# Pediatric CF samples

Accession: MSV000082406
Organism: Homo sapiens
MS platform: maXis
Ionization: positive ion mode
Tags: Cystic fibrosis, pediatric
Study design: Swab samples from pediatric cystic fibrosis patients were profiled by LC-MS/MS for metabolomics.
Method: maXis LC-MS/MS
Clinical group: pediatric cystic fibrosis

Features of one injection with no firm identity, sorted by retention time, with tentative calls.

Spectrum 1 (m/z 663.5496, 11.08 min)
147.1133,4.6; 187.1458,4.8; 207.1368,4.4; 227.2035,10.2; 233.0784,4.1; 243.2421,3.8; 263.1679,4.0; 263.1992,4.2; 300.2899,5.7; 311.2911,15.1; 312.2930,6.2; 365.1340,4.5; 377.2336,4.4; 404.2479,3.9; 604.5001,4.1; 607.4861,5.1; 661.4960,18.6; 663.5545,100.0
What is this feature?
Tentative composition C41H75O6+. This scan alone may not settle the call.

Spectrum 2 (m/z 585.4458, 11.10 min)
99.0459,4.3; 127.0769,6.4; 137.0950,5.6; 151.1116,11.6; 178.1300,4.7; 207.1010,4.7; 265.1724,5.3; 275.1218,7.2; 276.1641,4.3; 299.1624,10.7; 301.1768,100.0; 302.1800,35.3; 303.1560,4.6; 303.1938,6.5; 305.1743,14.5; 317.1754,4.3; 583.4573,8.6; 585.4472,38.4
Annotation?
Tentative composition C37H61O5+. This scan alone may not settle the call. Much of the strong signal is not assigned to this ion.

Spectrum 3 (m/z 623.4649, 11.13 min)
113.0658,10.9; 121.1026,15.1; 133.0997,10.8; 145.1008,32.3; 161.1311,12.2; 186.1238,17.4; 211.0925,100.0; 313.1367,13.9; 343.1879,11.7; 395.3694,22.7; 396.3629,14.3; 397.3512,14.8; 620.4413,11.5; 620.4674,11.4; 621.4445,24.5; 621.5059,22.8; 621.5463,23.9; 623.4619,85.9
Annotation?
Tentative composition C38H64NaO5+. Another ion of the same compound would help confirm this.

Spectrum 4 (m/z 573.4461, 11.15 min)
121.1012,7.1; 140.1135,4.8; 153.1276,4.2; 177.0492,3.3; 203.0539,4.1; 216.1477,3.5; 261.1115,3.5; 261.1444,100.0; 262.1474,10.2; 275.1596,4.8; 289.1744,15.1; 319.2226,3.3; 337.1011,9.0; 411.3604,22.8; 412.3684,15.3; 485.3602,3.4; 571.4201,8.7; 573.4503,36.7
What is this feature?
Tentative composition C36H61O5+. This scan alone may not settle the call. Much of the strong signal is not assigned to this ion.

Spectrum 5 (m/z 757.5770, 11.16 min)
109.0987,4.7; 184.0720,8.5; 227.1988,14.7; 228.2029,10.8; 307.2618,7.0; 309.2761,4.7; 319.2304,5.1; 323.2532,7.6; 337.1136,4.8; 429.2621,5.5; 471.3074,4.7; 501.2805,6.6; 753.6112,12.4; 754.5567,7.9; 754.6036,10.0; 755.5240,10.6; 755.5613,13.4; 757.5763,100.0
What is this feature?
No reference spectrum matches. Formula: undetermined.

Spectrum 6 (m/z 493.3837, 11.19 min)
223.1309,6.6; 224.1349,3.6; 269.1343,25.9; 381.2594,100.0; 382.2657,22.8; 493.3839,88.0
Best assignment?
Likely formula C28H54O5 ([M+Na]+, ion C28H54NaO5+).
Ranked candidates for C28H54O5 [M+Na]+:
  2-ethylhexyl 6-[6-(2-ethylhexoxy)-6-oxohexoxy]hexanoate, CCCCC(CC)COC(=O)CCCCCOCCCCCC(=O)OCC(CC)CCCC 0.21
  CCCCC(CC)COC(=O)CC(OCC(CC)CCCC)C(=O)OCC(CC)CCCC (in silico) 0.03
  not listed 0.76
Assigned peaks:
  m/z 223.1309 C11H20NaO3+
  m/z 269.1343 C12H22NaO5+
  m/z 381.2594 C20H38NaO5+
  m/z 493.3839 C28H54NaO5+ precursor

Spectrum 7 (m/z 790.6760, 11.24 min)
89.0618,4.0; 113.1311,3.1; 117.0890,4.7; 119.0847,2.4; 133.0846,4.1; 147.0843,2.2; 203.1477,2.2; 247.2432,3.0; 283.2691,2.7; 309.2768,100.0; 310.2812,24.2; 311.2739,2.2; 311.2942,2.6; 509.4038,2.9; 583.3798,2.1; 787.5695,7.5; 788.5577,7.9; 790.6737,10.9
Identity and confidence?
Likely formula C45H88O9 ([M+NH4]+, ion C45H92NO9+).
Ranked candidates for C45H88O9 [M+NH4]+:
  CCCCCCCCC=CCCCCCCCC(=O)OCCOCCOCCOCCOCCOCCOCCOCCCCCCCCCCCCC (in silico) 0.20
  not listed 0.80
Assigned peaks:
  m/z 309.2768 C20H37O2+
  m/z 790.6737 C45H92NO9+ precursor

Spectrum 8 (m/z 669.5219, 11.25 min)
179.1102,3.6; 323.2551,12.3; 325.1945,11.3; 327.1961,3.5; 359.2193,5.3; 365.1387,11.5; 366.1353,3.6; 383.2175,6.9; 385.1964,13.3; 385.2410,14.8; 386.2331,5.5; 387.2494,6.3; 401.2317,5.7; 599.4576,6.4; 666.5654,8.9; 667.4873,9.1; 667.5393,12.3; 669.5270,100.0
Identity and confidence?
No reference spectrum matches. Formula: undetermined.

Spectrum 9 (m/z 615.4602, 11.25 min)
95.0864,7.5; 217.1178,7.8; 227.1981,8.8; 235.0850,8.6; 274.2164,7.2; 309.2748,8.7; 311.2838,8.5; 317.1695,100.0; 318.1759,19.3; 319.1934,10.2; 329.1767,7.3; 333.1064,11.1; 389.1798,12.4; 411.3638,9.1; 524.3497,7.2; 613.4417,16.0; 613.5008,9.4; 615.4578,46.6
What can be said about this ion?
Tentative composition C36H64NaO6+. This scan alone may not settle the call.

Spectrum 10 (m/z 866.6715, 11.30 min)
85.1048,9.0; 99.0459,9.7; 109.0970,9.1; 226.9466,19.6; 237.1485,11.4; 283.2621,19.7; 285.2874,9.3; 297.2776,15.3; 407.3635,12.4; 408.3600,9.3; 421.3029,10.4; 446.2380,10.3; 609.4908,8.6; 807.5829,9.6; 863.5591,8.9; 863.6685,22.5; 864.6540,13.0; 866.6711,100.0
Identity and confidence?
Tentative composition C48H93NNaO10+. Another ion of the same compound would help confirm this.

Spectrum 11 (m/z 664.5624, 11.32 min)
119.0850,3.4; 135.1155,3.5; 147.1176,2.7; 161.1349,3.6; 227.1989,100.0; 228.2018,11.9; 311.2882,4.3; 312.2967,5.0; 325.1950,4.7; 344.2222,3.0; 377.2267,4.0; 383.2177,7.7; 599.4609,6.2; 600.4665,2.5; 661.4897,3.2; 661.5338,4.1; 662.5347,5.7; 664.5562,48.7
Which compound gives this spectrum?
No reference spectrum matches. Tentative formulas, best first: C44H74NO3+ (score 0.15, explains 36%).

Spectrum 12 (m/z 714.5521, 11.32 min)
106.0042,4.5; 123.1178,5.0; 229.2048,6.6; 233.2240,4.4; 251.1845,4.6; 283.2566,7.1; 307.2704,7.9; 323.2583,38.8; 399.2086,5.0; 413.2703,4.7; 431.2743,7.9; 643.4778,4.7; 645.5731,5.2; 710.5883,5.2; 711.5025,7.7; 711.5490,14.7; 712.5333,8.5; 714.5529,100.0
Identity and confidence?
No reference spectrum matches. Formula: undetermined.

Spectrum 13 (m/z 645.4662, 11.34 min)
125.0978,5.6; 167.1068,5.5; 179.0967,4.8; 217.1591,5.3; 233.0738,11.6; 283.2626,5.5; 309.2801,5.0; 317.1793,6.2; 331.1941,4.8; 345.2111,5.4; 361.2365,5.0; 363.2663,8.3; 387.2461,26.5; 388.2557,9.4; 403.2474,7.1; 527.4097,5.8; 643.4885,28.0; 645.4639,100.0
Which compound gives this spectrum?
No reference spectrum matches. Formula: undetermined. Low-mass fragments fit 167.1068 C10H15O2+.

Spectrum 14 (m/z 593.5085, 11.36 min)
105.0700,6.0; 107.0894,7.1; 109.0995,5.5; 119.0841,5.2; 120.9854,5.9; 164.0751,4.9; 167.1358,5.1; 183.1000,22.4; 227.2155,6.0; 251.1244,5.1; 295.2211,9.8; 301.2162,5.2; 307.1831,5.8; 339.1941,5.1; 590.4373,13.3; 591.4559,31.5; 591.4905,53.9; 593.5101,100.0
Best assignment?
Tentative composition C35H70NaO5+. Another ion of the same compound would help confirm this.

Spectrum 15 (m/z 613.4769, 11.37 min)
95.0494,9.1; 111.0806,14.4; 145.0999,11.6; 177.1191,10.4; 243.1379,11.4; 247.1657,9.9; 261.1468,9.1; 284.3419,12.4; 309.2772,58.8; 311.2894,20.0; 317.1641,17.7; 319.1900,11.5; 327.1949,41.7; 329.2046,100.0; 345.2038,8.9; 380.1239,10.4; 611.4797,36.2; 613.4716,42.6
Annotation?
Tentative composition C39H65O5+. This scan alone may not settle the call.

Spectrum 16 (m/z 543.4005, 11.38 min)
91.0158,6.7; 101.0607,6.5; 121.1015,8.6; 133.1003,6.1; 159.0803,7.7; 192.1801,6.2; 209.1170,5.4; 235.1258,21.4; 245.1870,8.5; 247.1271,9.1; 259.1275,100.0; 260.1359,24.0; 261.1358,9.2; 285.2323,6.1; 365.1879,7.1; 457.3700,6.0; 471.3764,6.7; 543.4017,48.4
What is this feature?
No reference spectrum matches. Formula: undetermined. Low-mass fragments fit 133.1003 C10H13+, 121.1015 C9H13+.

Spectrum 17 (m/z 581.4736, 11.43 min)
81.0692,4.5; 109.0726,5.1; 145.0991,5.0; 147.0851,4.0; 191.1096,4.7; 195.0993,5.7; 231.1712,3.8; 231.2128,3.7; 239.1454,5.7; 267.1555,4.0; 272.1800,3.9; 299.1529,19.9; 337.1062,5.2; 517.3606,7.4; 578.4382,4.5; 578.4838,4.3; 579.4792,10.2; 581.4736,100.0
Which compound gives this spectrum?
Ion formula C33H66NaO6+; adduct and structure open. Another ion of the same compound would help confirm this.

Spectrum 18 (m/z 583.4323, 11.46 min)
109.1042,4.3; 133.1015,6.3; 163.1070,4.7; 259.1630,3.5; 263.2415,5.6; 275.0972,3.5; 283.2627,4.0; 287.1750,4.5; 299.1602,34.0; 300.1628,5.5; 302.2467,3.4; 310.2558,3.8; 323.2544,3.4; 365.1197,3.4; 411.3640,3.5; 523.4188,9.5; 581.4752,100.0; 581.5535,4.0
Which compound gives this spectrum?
Tentative composition C35H60NaO5+. Another ion of the same compound would help confirm this. Much of the strong signal is not assigned to this ion.

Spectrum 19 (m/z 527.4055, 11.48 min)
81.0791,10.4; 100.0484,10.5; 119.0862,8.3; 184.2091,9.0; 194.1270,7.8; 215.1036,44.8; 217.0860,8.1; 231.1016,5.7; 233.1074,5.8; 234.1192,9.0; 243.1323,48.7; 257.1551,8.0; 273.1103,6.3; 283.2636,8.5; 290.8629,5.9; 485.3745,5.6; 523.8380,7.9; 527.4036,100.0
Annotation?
Tentative composition C29H55N2O6+. This scan alone may not settle the call.

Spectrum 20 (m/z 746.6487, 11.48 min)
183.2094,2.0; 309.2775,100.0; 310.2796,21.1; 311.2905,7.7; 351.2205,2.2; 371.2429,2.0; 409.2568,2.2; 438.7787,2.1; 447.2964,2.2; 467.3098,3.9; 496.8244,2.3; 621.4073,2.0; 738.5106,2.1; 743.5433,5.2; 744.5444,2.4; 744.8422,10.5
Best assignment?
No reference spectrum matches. Tentative formulas, best first: C43H88NO8+ (score 0.21, explains 32%).

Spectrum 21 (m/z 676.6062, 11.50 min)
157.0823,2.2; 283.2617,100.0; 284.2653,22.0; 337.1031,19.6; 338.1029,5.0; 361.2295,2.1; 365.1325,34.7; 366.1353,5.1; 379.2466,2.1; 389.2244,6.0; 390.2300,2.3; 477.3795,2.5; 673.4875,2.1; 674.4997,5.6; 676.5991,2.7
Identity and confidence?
Likely CCCCCCCCCCCCCCCC(=O)OCCOCCOCCOCCOCCOCCCCCCCCCCCCC or a close isomer (C39H78O7, [M+NH4]+).
Ranked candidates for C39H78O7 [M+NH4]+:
  CCCCCCCCCCCCCCCC(=O)OCCOCCOCCOCCOCCOCCCCCCCCCCCCC 0.71
  not listed 0.29
Assigned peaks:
  m/z 283.2617 C18H35O2+
  m/z 676.5991 C39H82NO7+ precursor

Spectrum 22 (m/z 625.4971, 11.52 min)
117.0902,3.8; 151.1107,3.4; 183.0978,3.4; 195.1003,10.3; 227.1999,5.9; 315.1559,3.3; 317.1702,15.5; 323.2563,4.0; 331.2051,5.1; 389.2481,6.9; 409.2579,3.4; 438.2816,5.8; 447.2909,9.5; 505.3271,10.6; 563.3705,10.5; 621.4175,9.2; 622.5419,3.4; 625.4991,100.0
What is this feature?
Tentative composition C35H70NaO7+. Another ion of the same compound would help confirm this.

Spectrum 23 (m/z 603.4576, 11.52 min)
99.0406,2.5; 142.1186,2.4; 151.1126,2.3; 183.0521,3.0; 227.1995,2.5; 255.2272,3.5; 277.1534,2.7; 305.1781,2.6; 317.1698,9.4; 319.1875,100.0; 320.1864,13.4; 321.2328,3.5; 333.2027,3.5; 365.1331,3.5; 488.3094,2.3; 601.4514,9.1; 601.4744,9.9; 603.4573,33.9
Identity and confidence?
Tentative composition C35H64NaO6+.
Ranked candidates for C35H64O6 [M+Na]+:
  Longifolicin, CCCCCCCCCCCCCCC(O)C1CCC(C(O)CCC(O)CCCCCCCC2=CC(C)OC2=O)O1 0.04
  Murisolin, CCCCCCCCCCCCC(O)C1CCC(C(O)CCCCCCCCCCC(O)CC2=CC(C)OC2=O)O1 0.04
  Corossoline, CCCCCCCCCCCCC(O)C1CCC(C(O)CCCCC(O)CCCCCCCC2=CC(C)OC2=O)O1 0.03
  not listed 0.89
Assigned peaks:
  m/z 317.1698 C17H26NaO4+
  m/z 319.1875 C17H28NaO4+
  m/z 603.4573 C35H64NaO6+ precursor

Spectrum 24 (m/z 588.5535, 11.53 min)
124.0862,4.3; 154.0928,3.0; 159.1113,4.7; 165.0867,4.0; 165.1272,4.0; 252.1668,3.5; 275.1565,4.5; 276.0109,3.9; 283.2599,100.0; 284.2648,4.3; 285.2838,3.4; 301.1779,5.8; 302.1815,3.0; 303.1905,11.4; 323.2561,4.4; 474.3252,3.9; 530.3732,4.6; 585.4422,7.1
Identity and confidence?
Tentative composition C35H74NO5+. This scan alone may not settle the call. Much of the strong signal is not assigned to this ion.

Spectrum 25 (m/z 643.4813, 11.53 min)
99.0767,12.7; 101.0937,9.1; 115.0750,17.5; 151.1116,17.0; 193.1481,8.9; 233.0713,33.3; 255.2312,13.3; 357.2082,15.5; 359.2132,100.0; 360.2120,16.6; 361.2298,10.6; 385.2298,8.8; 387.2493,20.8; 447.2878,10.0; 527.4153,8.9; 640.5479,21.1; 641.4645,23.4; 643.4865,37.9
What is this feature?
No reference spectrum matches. Formula: undetermined. Low-mass fragments fit 151.1116 C10H15O+, 115.0750 C6H11O2+.
